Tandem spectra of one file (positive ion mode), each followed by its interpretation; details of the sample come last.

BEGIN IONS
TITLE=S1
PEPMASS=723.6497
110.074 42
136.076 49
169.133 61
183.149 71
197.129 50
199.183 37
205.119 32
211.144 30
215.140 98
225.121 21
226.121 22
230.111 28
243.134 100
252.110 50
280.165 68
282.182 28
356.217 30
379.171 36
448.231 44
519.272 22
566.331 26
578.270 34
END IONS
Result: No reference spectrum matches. Formula: undetermined. By mass alone: 136.076 C8H10NO+. Observed at 241 s.

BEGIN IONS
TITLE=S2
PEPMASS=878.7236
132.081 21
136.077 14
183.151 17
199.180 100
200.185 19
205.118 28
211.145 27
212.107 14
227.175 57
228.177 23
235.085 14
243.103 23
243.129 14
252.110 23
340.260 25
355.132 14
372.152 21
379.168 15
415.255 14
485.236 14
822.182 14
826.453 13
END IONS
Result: Ion formula probably C56H96NO6+. Some main peaks are unassigned, so the spectrum may be mixed. Observed at 260 s.

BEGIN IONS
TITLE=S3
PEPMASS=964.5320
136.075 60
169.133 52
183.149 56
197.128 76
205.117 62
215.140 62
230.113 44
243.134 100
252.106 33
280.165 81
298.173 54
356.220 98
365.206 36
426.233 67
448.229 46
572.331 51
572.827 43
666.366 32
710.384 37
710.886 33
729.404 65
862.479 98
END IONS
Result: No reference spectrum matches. Formula: undetermined. Observed at 242 s.

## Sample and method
Organism or sample type: Homo sapiens
MS platform: maXis
This injection: extract: methanol-water (4:1); material: breast milk; clinical group: healthy; method: positive ESI, C18 RP-UPLC, maXis Impact, 10 uL injection
Tags: breast milk, GNPS, SEED CMI
